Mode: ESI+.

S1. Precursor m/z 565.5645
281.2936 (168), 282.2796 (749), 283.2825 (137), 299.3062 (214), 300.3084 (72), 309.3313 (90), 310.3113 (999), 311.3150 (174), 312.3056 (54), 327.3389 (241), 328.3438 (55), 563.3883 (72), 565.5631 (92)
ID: [M+H]+ of C36H72N2O2; probably N-[2-(hexadecanoylamino)ethyl]octadecanamide, CCCCCCCCCCCCCCCCCC(=O)NCCNC(=O)CCCCCCCCCCCCCCC or a near isomer. Class: Fatty Acyls. Confidence 0.73. Observed at 9.7 min.
Peak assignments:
281.2936: C18H37N2+
282.2796: C18H36NO+
299.3062: C18H39N2O+
310.3113: C20H40NO+
327.3389: C20H43N2O+
565.5631: C36H73N2O2+ precursor
Ranked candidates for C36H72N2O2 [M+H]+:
N-[2-(hexadecanoylamino)ethyl]octadecanamide, CCCCCCCCCCCCCCCCCC(=O)NCCNC(=O)CCCCCCCCCCCCCCC, p=0.73
not listed, p=0.27

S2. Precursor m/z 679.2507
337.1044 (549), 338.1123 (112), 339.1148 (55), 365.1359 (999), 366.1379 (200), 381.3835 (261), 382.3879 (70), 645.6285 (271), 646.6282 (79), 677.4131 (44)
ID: No confident match or formula. Observed at 9.1 min.

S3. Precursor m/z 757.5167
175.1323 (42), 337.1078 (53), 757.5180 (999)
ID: Ion formula probably C42H75N2NaO6P+. This ion alone may not settle the call. Observed at 9.4 min.

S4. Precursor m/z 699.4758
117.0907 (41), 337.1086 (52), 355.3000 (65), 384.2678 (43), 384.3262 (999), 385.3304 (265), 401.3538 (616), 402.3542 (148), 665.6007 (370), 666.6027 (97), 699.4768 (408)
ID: Ion formula probably C38H69NO8P+. What was isolated is the M+1 isotope of that ion. Confidence 0.52. Observed at 9.0 min.

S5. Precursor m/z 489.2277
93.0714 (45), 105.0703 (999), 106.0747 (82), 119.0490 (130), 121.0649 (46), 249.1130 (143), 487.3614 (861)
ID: Ion formula probably C30H33O6+. This ion alone may not settle the call. Confidence 0.73. Observed at 7.6 min.
Peak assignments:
93.0714: C7H9+
105.0703: C8H9+
119.0490: C8H7O+
121.0649: C8H9O+
249.1130: C14H17O4+

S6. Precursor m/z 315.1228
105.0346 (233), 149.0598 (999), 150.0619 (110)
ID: [M+H]+ of C18H18O5; probably Diethylene glycol dibenzoate, O=C(OCCOCCOC(=O)c1ccccc1)c1ccccc1 or a near isomer. Confidence 0.89. Observed at 8.2 min.
Peak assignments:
105.0346: C7H5O+
149.0598: C9H9O2+
Ranked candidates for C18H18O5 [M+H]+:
Diethylene glycol dibenzoate, O=C(OCCOCCOC(=O)c1ccccc1)c1ccccc1, p=0.42
not listed, p=0.58

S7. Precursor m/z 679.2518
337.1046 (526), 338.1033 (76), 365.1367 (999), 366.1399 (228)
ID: Ranked ion formulas (unconfirmed): C40H39O10+ (94% of fragment height). Observed at 7.7 min.

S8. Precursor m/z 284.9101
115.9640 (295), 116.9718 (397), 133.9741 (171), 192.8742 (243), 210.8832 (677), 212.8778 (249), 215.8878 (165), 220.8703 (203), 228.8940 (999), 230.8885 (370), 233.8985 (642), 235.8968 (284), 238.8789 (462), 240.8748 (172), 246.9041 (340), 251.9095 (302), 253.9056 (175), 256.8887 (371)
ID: Likely inorganic or metal-containing ion. Confidence 0.80. Observed at 10.5 min.

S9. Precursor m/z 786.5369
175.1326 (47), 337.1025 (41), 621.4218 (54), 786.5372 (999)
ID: Likely the lipid PC O-36:6 (C44H78NO7P, [M+Na]+). This ion alone may not settle the call. Confidence 0.77. Observed at 9.6 min.
Peak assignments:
175.1326: C9H19O3+
786.5372: C44H78NNaO7P+ precursor

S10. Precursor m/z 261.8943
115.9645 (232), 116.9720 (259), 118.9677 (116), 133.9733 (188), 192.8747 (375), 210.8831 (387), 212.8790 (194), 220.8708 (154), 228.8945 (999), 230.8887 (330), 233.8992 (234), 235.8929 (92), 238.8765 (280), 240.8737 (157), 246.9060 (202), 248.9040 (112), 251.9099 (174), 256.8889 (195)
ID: Likely inorganic or metal-containing ion. Confidence 0.80. Observed at 11.1 min.

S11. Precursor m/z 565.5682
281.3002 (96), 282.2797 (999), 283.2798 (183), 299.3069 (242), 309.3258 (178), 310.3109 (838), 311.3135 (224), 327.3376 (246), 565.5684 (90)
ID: [M+H]+ of C36H72N2O2; probably N-[2-(hexadecanoylamino)ethyl]octadecanamide, CCCCCCCCCCCCCCCCCC(=O)NCCNC(=O)CCCCCCCCCCCCCCC or a near isomer. Confidence 0.73. Observed at 9.2 min.
Peak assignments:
282.2797: C18H36NO+
299.3069: C18H39N2O+
309.3258: C20H41N2+
310.3109: C20H40NO+
327.3376: C20H43N2O+
565.5684: C36H73N2O2+ precursor
Ranked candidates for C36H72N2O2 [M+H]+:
N-[2-(hexadecanoylamino)ethyl]octadecanamide, CCCCCCCCCCCCCCCCCC(=O)NCCNC(=O)CCCCCCCCCCCCCCC, p=0.73
not listed, p=0.27

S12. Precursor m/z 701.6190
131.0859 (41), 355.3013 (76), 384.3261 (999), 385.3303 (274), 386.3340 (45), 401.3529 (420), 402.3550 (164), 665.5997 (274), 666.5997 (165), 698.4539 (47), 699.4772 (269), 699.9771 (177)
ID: Ion formula probably C44H81N2O4+. Class: Fatty Acyls. Confidence 0.67. Observed at 9.0 min.
Peak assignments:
131.0859: C10H11+
355.3013: C25H39O+
384.3261: C26H42NO+
401.3529: C26H45N2O+
665.5997: C44H77N2O2+ (loss of 2 H2O)
Ranked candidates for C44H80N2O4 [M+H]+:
CCCCCCC(O)CCCCCCCCCCC(=O)NCc1cccc(CNC(=O)CCCCCCCCCCC(O)CCCCCC)c1, p=0.28
CCCCCCC(O)CCCCCCCCCCC(=O)NCc1ccc(CNC(=O)CCCCCCCCCCC(O)CCCCCC)cc1, p=0.17
CCCCCCCC(O)CCCCCCCCCC(=O)NCc1cccc(CNC(=O)CCCCCCCCCC(O)CCCCCCC)c1, p=0.03
not listed, p=0.52

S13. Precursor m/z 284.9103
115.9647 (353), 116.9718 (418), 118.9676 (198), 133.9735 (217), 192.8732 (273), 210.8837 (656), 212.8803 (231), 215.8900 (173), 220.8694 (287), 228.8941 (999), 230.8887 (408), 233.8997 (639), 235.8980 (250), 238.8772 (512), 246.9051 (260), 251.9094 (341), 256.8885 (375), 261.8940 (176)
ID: Likely inorganic or metal-containing ion. Confidence 0.80. Observed at 11.0 min.

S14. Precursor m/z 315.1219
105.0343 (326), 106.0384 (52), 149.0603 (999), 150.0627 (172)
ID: Likely Diethylene glycol dibenzoate, O=C(OCCOCCOC(=O)c1ccccc1)c1ccccc1 (C18H18O5, [M+H]+). A better scan would help confirm this. Confidence 0.83. Observed at 9.5 min.
Peak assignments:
105.0343: C7H5O+ benzoyl
149.0603: C9H9O2+ (piece *CCOC(=O)c1ccccc1)
Ranked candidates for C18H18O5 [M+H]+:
Diethylene glycol dibenzoate, O=C(OCCOCCOC(=O)c1ccccc1)c1ccccc1, p=0.83
not listed, p=0.17

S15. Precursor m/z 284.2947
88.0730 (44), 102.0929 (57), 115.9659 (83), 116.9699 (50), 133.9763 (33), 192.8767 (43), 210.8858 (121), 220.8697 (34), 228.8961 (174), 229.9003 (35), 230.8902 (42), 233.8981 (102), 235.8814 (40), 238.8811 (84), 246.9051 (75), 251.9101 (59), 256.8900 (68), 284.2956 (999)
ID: Likely inorganic or metal-containing ion. Confidence 0.80. Observed at 8.5 min.

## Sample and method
Mass spectrometer: maXis
Study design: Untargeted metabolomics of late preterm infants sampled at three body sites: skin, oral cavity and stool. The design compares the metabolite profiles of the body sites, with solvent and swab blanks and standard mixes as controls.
Run details: method: C18 RP-UPLC maXis Impact positive mode; run type: blank
MassIVE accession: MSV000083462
